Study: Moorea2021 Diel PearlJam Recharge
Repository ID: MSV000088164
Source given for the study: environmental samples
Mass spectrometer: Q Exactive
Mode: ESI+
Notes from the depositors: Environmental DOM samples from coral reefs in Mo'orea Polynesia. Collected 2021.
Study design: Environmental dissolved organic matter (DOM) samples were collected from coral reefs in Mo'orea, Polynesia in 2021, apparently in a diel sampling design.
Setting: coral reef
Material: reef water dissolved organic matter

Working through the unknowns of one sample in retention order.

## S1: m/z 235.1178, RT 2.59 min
218.1111 (18), 218.0800 (10), 217.1979 (8), 217.1337 (12), 217.0972 (48), 217.0620 (5), 207.1228 (11, C9H19O5+ (CO lost)), 203.0806 (7), 193.0981 (9), 192.0236 (5), 190.1226 (8), 189.1271 (5), 189.0904 (7), 176.0707 (18), 175.0875 (8), 175.0743 (6), 173.0810 (8, C8H13O4+ (C2H6O2 lost)), 161.0954 (6), 161.0712 (9), 149.0964 (7), 147.0798 (4), 136.0750 (6), 133.0860 (32, C6H13O3+), 131.0704 (29, C6H11O3+), 125.0595 (5, C7H9O2+), 121.0859 (24, C5H13O3+), 119.0853 (5, C9H11+), 111.0440 (7, C6H7O2+), 103.0754 (11, C5H11O2+), 103.0391 (100, C4H7O3+), 101.0598 (6, C5H9O2+), 97.0649 (5, C6H9O+), 93.0695 (6, C7H9+), 89.0598 (41, C4H9O2+), 87.0441 (48, C4H7O2+), 79.0540 (5, C6H7+)
Call: Best ion formula, uncertain: C10H19O6+. Possibly formed in the source.

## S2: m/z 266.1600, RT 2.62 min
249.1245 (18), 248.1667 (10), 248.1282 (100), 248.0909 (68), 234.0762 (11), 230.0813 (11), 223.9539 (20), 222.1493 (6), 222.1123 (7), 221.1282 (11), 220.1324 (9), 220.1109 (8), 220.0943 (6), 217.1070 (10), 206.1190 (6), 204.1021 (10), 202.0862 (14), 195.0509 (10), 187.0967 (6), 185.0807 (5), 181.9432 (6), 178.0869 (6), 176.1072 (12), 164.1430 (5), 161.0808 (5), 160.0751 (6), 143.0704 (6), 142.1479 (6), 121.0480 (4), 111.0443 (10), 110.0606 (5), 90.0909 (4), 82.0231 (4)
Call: C11H24NO6+; most likely C11H20O6 as [M+NH4]+. No structure assigned.

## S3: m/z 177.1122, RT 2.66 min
159.0652 (12), 158.9608 (3), 153.9552 (4), 149.0234 (14), 146.9616 (13), 135.9460 (7), 128.9508 (24), 125.9605 (3), 117.0548 (17, C5H9O3+ (C3H8O lost)), 115.0755 (100, C6H11O2+ (C2H6O2 lost)), 107.9498 (4), 99.0442 (3), 90.9474 (3), 89.0599 (17, C4H9O2+ (C4H8O2 lost)), 88.9681 (4), 85.0646 (2)
Call: C8H17O4+; most likely C8H16O4 as [M+H]+. No structure assigned.

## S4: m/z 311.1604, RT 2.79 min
311.1615 (100, C15H23N2O5+ precursor), 294.1362 (8), 294.0979 (16), 293.1501 (24, C15H21N2O4+ (H2O lost)), 293.1137 (36), 276.0873 (6), 275.1395 (16, C15H19N2O3+ (2 H2O lost)), 275.1017 (6), 267.1340 (4, C13H19N2O4+ (C2H4O lost)), 266.1045 (4), 265.1558 (3, C14H21N2O3+ (CH2O2 lost)), 265.1200 (12), 250.1068 (5, C13H16NO4+ (C2H7NO lost)), 249.1599 (13, C14H21N2O2+ (CH2O3 lost)), 249.1244 (17, C13H17N2O3+ (C2H6O2 lost)), 248.1290 (4, C14H18NO3+ (CH5NO2 lost)), 248.0922 (7, C13H14NO4+ (C2H9NO lost)), 247.1054 (6), 232.0973 (4, C13H14NO3+ (C2H9NO2 lost)), 220.0979 (4, C12H14NO3+ (C3H9NO2 lost)), 206.1173 (4, C12H16NO2+), 179.1185 (21, C10H15N2O+), 168.1024 (4, C9H14NO2+), 162.0924 (3, C10H12NO+), 161.0966 (4, C11H13O+), 159.0809 (4, C11H11O+), 156.0657 (24, C7H10NO3+), 138.0551 (66, C7H8NO2+), 136.0755 (4, C8H10NO+), 133.1013 (5, C10H13+), 124.0759 (23, C7H10NO+), 114.0916 (3, C6H12NO+), 112.0759 (5, C6H10NO+), 110.0603 (5, C6H8NO+), 98.0601 (6, C5H8NO+), 95.0493 (4, C6H7O+)
Call: C15H23N2O5+; most likely C15H22N2O5 as [M+H]+. No structure assigned.

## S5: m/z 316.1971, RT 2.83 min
316.1924 (8), 299.1145 (2), 281.1033 (4), 263.1511 (5), 263.0927 (2), 175.0969 (25), 157.0861 (3), 131.0706 (6, C6H11O3+), 89.0599 (4, C4H9O2+), 87.0443 (100, C4H7O2+)
Call: Best ion formula, uncertain: C12H30NO8+.

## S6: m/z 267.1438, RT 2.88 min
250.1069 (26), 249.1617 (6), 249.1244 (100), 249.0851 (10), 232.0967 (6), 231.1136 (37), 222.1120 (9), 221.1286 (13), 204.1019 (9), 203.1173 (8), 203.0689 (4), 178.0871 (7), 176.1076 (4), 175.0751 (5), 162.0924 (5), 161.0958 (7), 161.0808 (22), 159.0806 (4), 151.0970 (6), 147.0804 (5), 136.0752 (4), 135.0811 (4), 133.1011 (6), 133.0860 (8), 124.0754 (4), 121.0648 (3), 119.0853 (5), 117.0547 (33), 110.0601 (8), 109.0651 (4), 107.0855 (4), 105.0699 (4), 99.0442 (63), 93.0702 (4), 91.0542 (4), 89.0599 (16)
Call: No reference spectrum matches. No confident formula. Low-mass fragments fit 133.0860 C6H13O3+, 117.0547 C5H9O3+, 110.0601 C6H8NO+, 89.0599 C4H9O2+.

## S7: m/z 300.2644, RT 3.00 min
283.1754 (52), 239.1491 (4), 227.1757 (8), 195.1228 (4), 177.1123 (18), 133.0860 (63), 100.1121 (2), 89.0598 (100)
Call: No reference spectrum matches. No confident formula. Low-mass fragments fit 89.0598 C4H9O2+.

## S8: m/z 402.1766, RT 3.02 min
385.1103 (54), 367.1395 (73, C18H23O8+ (H2O + NH3 lost)), 367.1025 (100), 349.1284 (70, C18H21O7+ (2 H2O + NH3 lost)), 349.0912 (64), 339.1078 (53, C16H19O8+ (C2H9NO lost)), 331.1184 (37, C18H19O6+ (H9NO3 lost)), 331.0812 (32), 321.1337 (35, C17H21O6+ (CH7NO3 lost)), 321.0973 (73, C16H17O7+ (C2H11NO2 lost)), 307.1187 (18, C16H19O6+ (C2H9NO3 lost)), 303.1233 (45, C17H19O5+ (CH9NO4 lost)), 303.0871 (51, C16H15O6+ (C2H13NO3 lost)), 293.1015 (27, C15H17O6+), 289.1063 (17, C16H17O5+), 289.0717 (18, C15H13O6+), 285.1131 (22, C17H17O4+), 285.0765 (20, C16H13O5+), 275.1255 (14), 275.0911 (36, C15H15O5+), 271.0961 (14, C16H15O4+), 261.0753 (14), 259.0964 (21, C15H15O4+), 257.1172 (22, C16H17O3+), 257.0825 (17), 247.0961 (15), 243.1015 (19, C15H15O3+), 231.1021 (24), 229.0864 (24), 217.0853 (21, C13H13O3+), 215.1072 (18, C14H15O2+), 203.1070 (19, C13H15O2+), 201.0911 (15, C13H13O2+), 187.0753 (14, C12H11O2+), 161.0962 (15, C11H13O+), 83.0494 (24, C5H7O+)
Call: C18H28NO9+; most likely C18H24O9 as [M+NH4]+. No structure assigned.

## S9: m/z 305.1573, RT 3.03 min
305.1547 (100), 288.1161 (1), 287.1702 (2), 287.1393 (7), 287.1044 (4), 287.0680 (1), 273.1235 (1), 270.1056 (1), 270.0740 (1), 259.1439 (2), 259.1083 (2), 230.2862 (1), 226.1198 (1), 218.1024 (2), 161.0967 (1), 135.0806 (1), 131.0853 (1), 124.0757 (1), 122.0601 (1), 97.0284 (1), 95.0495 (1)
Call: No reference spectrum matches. No confident formula. Low-mass fragments fit 135.0806 C9H11O+, 131.0853 C10H11+, 124.0757 C7H10NO+, 122.0601 C7H8NO+, 97.0284 C5H5O2+, 95.0495 C6H7O+.

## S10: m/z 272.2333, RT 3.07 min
227.1756 (100, C12H23N2O2+ (C2H7N lost)), 209.1650 (26, C12H21N2O+ (C2H9NO lost)), 100.1121 (45, C6H14N+)
Call: Best ion formula, uncertain: C14H30N3O2+. A better scan would help confirm this.

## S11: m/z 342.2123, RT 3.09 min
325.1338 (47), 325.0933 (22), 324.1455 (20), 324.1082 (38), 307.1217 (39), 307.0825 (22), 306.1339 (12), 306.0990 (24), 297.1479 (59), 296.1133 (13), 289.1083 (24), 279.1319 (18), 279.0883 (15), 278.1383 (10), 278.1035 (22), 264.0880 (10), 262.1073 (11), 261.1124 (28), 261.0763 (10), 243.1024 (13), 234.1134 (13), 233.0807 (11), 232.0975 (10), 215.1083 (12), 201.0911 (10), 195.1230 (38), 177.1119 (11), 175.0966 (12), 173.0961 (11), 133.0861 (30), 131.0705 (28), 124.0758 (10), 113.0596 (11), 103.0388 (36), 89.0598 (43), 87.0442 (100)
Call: C14H32NO8+; most likely C14H28O8 as [M+NH4]+. No structure assigned. Much of the strong signal is not assigned to this ion.

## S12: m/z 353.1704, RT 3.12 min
353.1722 (100, C17H25N2O6+ precursor), 336.1498 (3), 336.1094 (4), 335.1612 (8, C17H23N2O5+ (H2O lost)), 335.1223 (10), 321.1087 (1), 318.0989 (4), 317.1461 (3), 317.1082 (4), 308.1506 (2, C16H22NO5+ (CH3NO lost)), 308.1146 (2, C15H18NO6+ (C2H7N lost)), 307.1292 (3, C15H19N2O5+ (C2H6O lost)), 293.1129 (2, C14H17N2O5+ (C3H8O lost)), 292.0823 (2), 290.1034 (3, C15H16NO5+ (C2H9NO lost)), 289.1465 (2), 289.1133 (3), 279.1296 (1), 275.1036 (2, C14H15N2O4+ (C3H10O2 lost)), 271.1324 (2), 271.0982 (2), 261.1172 (2), 246.1128 (2, C14H16NO3+), 229.1223 (1, C15H17O2+), 228.1043 (2), 227.1075 (1, C15H15O2+), 219.1134 (18, C12H15N2O2+), 215.1080 (1), 203.1063 (2, C13H15O2+), 199.1122 (2, C14H15O+), 175.1124 (2, C12H15O+), 159.0809 (2, C11H11O+), 157.1014 (2, C12H13+), 110.0603 (2, C6H8NO+), 99.0441 (2, C5H7O2+), 97.0654 (1, C6H9O+)
Call: Best ion formula, uncertain: C17H25N2O6+. A better scan would help confirm this.

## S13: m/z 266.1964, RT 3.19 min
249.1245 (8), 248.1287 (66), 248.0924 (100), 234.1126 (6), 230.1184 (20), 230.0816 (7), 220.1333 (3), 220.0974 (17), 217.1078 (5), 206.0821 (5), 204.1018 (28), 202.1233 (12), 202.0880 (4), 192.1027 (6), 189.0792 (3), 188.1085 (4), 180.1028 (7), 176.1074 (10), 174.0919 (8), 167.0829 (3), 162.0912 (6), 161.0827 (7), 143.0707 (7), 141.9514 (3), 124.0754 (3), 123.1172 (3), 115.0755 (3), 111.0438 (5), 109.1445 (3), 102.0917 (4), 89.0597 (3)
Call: Best ion formula, uncertain: C12H28NO5+. This spectrum alone may not be enough to confirm it.

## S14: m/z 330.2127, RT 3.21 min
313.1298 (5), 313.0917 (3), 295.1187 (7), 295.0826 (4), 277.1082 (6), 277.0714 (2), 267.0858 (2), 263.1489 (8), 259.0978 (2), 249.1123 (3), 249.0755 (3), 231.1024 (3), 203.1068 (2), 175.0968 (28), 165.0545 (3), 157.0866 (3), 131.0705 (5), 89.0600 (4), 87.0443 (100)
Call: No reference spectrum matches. No confident formula. Low-mass fragments fit 87.0443 C4H7O2+.

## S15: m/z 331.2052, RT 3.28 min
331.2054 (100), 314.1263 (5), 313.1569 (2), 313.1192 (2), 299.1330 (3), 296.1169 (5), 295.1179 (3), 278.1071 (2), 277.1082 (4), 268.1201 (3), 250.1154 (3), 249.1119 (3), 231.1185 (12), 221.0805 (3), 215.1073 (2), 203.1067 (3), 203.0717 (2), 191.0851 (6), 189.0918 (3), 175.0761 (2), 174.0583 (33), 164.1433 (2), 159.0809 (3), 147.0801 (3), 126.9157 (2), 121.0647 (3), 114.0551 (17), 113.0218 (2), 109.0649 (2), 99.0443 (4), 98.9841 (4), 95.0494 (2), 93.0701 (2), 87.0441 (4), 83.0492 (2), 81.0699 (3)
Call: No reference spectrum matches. No confident formula. Low-mass fragments fit 164.1433 C11H18N+, 121.0647 C8H9O+, 114.0551 C5H8NO2+, 109.0649 C7H9O+, 99.0443 C5H7O2+, 95.0494 C6H7O+, 93.0701 C7H9+, 87.0441 C4H7O2+, 83.0492 C5H7O+, 81.0699 C6H9+.

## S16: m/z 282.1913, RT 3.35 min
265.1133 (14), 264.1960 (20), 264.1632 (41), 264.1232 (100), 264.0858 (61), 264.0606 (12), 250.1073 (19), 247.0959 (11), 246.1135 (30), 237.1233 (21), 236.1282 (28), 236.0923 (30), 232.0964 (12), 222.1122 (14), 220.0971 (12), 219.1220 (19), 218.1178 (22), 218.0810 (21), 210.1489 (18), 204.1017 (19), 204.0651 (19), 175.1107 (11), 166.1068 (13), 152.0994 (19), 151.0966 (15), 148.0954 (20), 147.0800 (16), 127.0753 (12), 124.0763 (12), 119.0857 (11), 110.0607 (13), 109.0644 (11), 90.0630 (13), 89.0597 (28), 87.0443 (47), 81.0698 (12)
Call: Ion formula C12H28NO6+; adduct and structure open. A better scan would help confirm this.
